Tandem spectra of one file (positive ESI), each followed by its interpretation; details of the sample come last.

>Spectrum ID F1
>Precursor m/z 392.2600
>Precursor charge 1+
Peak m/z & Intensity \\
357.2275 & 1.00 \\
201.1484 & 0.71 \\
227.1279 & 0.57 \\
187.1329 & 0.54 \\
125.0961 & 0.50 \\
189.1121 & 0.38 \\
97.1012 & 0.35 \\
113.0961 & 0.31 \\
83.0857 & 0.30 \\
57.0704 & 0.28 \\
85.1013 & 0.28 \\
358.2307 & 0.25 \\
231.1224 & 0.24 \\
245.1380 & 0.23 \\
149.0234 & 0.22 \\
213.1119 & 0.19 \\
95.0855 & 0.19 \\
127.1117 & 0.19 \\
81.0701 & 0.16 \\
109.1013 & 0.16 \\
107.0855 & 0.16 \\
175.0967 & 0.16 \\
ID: By mass alone: 109.1013 C8H13+, 107.0855 C8H11+, 97.1012 C7H13+, 95.0855 C7H11+, 85.1013 C6H13+, 83.0857 C6H11+, 81.0701 C6H9+, 57.0704 C4H9+. RT = 221 s

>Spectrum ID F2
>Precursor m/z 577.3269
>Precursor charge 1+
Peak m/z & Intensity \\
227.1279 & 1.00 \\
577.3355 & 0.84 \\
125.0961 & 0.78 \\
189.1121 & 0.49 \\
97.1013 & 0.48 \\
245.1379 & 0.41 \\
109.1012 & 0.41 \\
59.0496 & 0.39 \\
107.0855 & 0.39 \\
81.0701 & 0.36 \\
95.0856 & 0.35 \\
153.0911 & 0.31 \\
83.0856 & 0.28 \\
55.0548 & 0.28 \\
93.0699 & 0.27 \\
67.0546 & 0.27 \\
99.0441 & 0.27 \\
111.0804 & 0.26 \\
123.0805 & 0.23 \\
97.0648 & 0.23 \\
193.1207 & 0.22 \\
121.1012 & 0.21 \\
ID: By mass alone: 109.1012 C8H13+, 107.0855 C8H11+, 97.1013 C7H13+, 95.0856 C7H11+, 93.0699 C7H9+, 83.0856 C6H11+, 81.0701 C6H9+, 67.0546 C5H7+, 59.0496 C3H7O+, 55.0548 C4H7+. RT = 221 s

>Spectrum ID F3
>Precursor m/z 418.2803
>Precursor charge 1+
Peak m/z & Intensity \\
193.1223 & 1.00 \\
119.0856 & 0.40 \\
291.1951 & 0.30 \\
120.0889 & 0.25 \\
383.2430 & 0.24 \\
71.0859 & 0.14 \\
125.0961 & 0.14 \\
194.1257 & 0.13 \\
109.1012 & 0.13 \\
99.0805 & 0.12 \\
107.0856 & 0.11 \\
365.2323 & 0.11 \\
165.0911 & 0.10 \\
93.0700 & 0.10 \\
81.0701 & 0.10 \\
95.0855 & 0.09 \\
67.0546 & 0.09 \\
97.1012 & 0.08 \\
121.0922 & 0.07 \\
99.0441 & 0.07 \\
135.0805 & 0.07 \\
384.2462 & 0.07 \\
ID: C21H40NO7+; most likely C21H36O7 as [M+NH4]+. No structure assigned. Confidence 0.81. RT = 221 s.
Peaks: 383.2430 C21H35O6+ (loss of H2O + NH3); 365.2323 C21H33O5+ (loss of 2 H2O + NH3); 291.1951 C18H27O3+; 193.1223 C12H17O2+; 165.0911 C10H13O2+; 135.0805 C9H11O+; 119.0856 C9H11+; 109.1012 C8H13+; 107.0856 C8H11+; 99.0805 C6H11O+; 99.0441 C5H7O2+; 97.1012 C7H13+; 95.0855 C7H11+; 93.0700 C7H9+; 81.0701 C6H9+; 71.0859 C5H11+; 67.0546 C5H7+

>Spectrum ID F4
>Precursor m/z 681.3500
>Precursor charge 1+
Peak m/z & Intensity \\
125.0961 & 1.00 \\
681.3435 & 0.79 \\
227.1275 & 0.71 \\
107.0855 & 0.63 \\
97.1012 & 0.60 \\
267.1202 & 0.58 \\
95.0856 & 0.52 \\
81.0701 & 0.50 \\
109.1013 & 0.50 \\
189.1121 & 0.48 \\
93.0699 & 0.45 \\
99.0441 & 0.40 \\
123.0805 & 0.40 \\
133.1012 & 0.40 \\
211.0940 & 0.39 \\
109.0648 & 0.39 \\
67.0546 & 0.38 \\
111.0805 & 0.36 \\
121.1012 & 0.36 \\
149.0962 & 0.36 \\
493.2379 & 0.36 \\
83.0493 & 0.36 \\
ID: By mass alone: 133.1012 C10H13+, 109.1013 C8H13+, 107.0855 C8H11+, 97.1012 C7H13+, 95.0856 C7H11+, 93.0699 C7H9+, 81.0701 C6H9+, 67.0546 C5H7+. RT = 221 s

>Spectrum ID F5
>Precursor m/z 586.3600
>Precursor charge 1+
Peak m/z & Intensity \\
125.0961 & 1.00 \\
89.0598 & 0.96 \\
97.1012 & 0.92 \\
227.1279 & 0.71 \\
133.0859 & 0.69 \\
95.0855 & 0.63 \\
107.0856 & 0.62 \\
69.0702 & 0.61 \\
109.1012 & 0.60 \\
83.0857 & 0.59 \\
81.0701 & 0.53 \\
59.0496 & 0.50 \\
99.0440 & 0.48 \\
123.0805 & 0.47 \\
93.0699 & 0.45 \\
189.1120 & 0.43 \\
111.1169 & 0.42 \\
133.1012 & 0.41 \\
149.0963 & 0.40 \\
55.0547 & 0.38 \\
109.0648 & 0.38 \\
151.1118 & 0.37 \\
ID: Ion formula probably C30H52NO10+. Another ion of the same compound would help confirm this. Confidence 0.73. RT = 222 s.
Peaks: 227.1279 C12H19O4+; 189.1120 C9H17O4+; 151.1118 C10H15O+; 149.0963 C10H13O+; 133.1012 C10H13+; 133.0859 C6H13O3+; 111.1169 C8H15+; 109.1012 C8H13+; 109.0648 C7H9O+; 107.0856 C8H11+; 99.0440 C5H7O2+; 97.1012 C7H13+; 95.0855 C7H11+; 93.0699 C7H9+; 89.0598 C4H9O2+; 83.0857 C6H11+; 81.0701 C6H9+; 69.0702 C5H9+; 59.0496 C3H7O+; 55.0547 C4H7+

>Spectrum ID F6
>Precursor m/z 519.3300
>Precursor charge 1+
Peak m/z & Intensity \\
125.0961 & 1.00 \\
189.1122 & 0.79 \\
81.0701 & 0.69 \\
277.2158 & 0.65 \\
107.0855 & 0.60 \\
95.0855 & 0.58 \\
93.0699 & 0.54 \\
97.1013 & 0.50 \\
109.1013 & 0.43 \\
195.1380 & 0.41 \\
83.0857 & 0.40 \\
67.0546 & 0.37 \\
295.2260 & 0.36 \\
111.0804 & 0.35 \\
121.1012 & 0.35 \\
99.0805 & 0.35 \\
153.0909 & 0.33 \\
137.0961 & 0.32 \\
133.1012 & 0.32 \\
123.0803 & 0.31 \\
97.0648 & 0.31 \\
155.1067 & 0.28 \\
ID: By mass alone: 133.1012 C10H13+, 109.1013 C8H13+, 107.0855 C8H11+, 97.1013 C7H13+, 95.0855 C7H11+, 93.0699 C7H9+, 83.0857 C6H11+, 81.0701 C6H9+, 67.0546 C5H7+. Tentative formulas, best first: C30H47O7+, score 0.46. RT = 222 s

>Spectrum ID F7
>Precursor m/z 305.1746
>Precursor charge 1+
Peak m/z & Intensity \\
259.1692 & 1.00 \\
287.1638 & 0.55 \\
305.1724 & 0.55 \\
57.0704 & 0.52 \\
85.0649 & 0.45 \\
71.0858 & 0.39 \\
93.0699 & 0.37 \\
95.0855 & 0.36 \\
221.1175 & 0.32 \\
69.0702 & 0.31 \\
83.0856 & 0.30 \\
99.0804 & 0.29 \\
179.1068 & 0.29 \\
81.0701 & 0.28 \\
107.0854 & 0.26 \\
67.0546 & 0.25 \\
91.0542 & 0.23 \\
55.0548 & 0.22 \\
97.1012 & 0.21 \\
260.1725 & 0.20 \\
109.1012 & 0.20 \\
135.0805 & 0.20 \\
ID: Ion formula probably C16H26NaO4+. Another ion of the same compound would help confirm this. Confidence 0.78. RT = 223 s.
Peaks: 305.1724 C16H26NaO4+ precursor; 287.1638 C16H24NaO3+ (loss of H2O); 221.1175 C13H17O3+ (loss of C3H9NaO); 179.1068 C11H15O2+; 135.0805 C9H11O+; 109.1012 C8H13+; 107.0854 C8H11+; 99.0804 C6H11O+; 97.1012 C7H13+; 95.0855 C7H11+; 93.0699 C7H9+; 91.0542 C7H7+; 85.0649 C5H9O+; 83.0856 C6H11+; 81.0701 C6H9+; 71.0858 C5H11+; 69.0702 C5H9+; 67.0546 C5H7+; 57.0704 C4H9+; 55.0548 C4H7+

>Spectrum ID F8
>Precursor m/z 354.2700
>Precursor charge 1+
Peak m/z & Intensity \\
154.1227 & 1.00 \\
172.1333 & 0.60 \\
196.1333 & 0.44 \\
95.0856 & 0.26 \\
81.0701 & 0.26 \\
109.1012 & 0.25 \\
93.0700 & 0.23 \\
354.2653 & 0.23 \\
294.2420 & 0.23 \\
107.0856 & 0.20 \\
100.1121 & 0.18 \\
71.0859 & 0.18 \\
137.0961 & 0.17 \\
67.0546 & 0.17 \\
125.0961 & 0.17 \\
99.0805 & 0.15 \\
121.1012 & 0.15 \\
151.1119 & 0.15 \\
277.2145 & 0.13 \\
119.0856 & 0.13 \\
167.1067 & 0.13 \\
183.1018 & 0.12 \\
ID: By mass alone: 119.0856 C9H11+, 109.1012 C8H13+, 107.0856 C8H11+, 100.1121 C6H14N+, 95.0856 C7H11+, 93.0700 C7H9+, 81.0701 C6H9+, 71.0859 C5H11+, 67.0546 C5H7+. RT = 223 s

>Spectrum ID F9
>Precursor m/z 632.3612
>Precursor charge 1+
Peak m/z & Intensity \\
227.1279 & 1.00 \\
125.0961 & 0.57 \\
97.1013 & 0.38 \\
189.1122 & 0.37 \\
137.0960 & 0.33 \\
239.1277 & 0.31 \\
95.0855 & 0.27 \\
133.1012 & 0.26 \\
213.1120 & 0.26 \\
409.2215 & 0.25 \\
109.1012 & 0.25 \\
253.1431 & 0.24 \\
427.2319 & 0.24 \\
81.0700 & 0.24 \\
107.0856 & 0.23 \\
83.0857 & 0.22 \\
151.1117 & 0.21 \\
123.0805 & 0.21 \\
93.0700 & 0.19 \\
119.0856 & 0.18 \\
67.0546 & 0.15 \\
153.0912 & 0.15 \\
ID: Ion formula probably C29H55NNaO12+. Another ion of the same compound would help confirm this. Confidence 0.51. RT = 223 s.
Peaks: 427.2319 C20H36NaO8+; 409.2215 C20H34NaO7+; 253.1431 C14H21O4+; 239.1277 C13H19O4+; 227.1279 C12H19O4+; 213.1120 C11H17O4+; 189.1122 C9H17O4+; 153.0912 C9H13O2+; 151.1117 C10H15O+; 137.0960 C9H13O+; 133.1012 C10H13+; 119.0856 C9H11+; 109.1012 C8H13+; 107.0856 C8H11+; 97.1013 C7H13+; 95.0855 C7H11+; 93.0700 C7H9+; 83.0857 C6H11+; 81.0700 C6H9+; 67.0546 C5H7+

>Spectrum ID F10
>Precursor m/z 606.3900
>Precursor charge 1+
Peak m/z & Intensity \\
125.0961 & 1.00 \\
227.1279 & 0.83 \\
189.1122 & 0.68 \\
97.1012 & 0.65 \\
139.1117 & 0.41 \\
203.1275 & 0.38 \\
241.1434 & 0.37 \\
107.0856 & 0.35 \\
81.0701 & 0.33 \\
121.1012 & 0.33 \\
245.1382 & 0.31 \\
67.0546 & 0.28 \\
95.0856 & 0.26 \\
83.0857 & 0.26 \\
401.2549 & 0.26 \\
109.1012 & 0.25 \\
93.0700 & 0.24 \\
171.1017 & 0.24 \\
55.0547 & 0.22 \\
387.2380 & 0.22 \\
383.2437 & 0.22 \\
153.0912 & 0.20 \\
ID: Ion formula probably C30H56NO11+. RT = 223 s.
Peaks: 401.2549 C21H37O7+; 387.2380 C20H35O7+; 383.2437 C21H35O6+; 245.1382 C12H21O5+; 241.1434 C13H21O4+; 227.1279 C12H19O4+; 203.1275 C10H19O4+; 189.1122 C9H17O4+; 171.1017 C9H15O3+; 153.0912 C9H13O2+; 139.1117 C9H15O+; 109.1012 C8H13+; 107.0856 C8H11+; 97.1012 C7H13+; 95.0856 C7H11+; 93.0700 C7H9+; 83.0857 C6H11+; 81.0701 C6H9+; 67.0546 C5H7+; 55.0547 C4H7+

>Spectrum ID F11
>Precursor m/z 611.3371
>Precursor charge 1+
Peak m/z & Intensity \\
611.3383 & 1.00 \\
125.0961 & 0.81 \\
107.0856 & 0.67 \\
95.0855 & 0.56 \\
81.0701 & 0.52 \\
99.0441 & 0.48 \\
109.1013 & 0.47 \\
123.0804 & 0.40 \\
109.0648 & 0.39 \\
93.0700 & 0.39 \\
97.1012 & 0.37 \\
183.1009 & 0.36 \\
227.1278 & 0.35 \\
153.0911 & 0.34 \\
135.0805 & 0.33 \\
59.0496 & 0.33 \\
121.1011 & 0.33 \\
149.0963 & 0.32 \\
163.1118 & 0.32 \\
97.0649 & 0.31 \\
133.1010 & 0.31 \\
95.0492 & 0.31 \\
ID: Ion formula probably C30H52NaO11+. RT = 224 s.
Peaks: 611.3383 C30H52NaO11+ precursor; 227.1278 C12H19O4+; 183.1009 C10H15O3+; 163.1118 C11H15O+; 153.0911 C9H13O2+; 149.0963 C10H13O+; 135.0805 C9H11O+; 133.1010 C10H13+; 109.1013 C8H13+; 109.0648 C7H9O+; 107.0856 C8H11+; 99.0441 C5H7O2+; 97.1012 C7H13+; 97.0649 C6H9O+; 95.0855 C7H11+; 95.0492 C6H7O+; 93.0700 C7H9+; 81.0701 C6H9+; 59.0496 C3H7O+

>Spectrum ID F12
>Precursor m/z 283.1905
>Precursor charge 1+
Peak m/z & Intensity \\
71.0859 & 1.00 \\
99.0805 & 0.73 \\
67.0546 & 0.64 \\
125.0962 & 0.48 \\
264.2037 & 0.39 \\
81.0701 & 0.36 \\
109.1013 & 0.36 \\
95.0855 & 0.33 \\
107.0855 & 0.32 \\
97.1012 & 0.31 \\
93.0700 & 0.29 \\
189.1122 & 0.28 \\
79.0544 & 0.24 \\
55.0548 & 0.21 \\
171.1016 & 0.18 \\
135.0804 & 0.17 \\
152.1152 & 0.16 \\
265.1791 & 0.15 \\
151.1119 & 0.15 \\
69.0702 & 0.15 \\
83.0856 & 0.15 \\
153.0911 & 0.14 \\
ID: A weak lead: FA 16:3;O2, C16H26O4, [M+H]+. Confidence 0.54. RT = 224 s.
Peaks: 265.1791 C16H25O3+ (loss of H2O); 189.1122 C9H17O4+ (loss of C7H10); 171.1016 C9H15O3+; 153.0911 C9H13O2+; 151.1119 C10H15O+; 135.0804 C9H11O+; 109.1013 C8H13+; 107.0855 C8H11+; 99.0805 C6H11O+; 97.1012 C7H13+; 95.0855 C7H11+; 93.0700 C7H9+; 83.0856 C6H11+; 81.0701 C6H9+; 79.0544 C6H7+; 71.0859 C5H11+; 69.0702 C5H9+; 67.0546 C5H7+; 55.0548 C4H7+

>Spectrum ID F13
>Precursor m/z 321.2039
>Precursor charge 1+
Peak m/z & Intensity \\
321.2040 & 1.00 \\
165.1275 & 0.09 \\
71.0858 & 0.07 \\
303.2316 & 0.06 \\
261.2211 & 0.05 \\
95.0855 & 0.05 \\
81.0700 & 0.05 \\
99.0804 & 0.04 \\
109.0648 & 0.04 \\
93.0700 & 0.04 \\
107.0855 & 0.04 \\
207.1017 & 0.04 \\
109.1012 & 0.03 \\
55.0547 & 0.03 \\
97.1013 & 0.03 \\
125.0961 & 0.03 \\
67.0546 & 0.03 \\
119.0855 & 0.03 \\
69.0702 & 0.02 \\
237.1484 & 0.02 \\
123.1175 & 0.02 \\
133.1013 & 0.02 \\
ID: C17H30NaO4+; most likely C17H30O4 as [M+Na]+. No structure assigned. Another ion of the same compound would help confirm this. Confidence 0.89. RT = 224 s.
Peaks: 321.2040 C17H30NaO4+ precursor; 237.1484 C14H21O3+ (loss of C3H9NaO); 165.1275 C11H17O+; 133.1013 C10H13+; 123.1175 C9H15+; 119.0855 C9H11+; 109.1012 C8H13+; 109.0648 C7H9O+; 107.0855 C8H11+; 99.0804 C6H11O+; 97.1013 C7H13+; 95.0855 C7H11+; 93.0700 C7H9+; 81.0700 C6H9+; 71.0858 C5H11+; 69.0702 C5H9+; 67.0546 C5H7+; 55.0547 C4H7+

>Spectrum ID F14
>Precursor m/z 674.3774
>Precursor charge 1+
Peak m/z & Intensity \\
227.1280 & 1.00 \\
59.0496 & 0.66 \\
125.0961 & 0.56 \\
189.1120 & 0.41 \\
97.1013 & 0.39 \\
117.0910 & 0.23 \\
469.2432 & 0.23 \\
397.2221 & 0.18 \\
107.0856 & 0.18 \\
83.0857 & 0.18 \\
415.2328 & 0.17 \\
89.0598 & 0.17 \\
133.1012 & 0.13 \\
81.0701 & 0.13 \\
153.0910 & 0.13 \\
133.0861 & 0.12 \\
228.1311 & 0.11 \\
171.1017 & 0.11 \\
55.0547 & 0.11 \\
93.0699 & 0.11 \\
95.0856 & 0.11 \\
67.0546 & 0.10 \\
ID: By mass alone: 133.1012 C10H13+, 107.0856 C8H11+, 97.1013 C7H13+, 95.0856 C7H11+, 93.0699 C7H9+, 89.0598 C4H9O2+, 83.0857 C6H11+, 81.0701 C6H9+, 67.0546 C5H7+, 59.0496 C3H7O+, 55.0547 C4H7+. Often a marker: 89.0598 (polyethylene glycol unit); isomers are possible. RT = 224 s

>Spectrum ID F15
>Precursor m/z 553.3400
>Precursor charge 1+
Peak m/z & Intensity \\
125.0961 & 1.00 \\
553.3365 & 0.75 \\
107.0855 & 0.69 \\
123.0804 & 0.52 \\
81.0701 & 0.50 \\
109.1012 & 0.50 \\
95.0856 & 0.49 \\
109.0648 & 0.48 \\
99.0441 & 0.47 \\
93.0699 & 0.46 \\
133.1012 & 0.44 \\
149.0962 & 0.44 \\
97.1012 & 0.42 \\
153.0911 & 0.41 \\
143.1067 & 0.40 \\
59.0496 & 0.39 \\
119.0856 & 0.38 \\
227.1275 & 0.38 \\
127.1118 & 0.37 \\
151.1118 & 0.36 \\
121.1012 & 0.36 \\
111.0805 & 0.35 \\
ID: By mass alone: 133.1012 C10H13+, 119.0856 C9H11+, 109.1012 C8H13+, 107.0855 C8H11+, 97.1012 C7H13+, 95.0856 C7H11+, 93.0699 C7H9+, 81.0701 C6H9+, 59.0496 C3H7O+. Tentative formulas, best first: C30H49O9+, score 0.13. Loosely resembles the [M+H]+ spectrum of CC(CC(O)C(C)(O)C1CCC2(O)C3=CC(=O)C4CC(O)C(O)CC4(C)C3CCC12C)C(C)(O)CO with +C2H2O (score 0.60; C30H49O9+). RT = 225 s

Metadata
Source: Homo sapiens
Acquired on: Q Exactive
Method: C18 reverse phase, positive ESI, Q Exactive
Time: day 1
Material: arm skin swab
Extract: ethanol-water (9:1)
